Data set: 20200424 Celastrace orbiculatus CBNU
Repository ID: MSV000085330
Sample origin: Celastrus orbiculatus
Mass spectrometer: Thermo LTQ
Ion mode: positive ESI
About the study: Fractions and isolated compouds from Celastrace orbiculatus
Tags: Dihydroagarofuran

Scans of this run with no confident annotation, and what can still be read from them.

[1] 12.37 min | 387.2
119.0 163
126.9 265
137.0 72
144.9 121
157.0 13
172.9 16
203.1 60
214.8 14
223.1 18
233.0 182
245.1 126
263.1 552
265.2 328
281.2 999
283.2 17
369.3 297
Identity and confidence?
Ion formula probably C22H27O6+. This spectrum alone may not be enough to confirm it.

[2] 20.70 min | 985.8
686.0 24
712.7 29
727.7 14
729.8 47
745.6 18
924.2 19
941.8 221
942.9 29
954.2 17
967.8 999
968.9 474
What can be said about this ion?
Ion formula probably C63H110NaO6+. This ion alone may not settle the call.
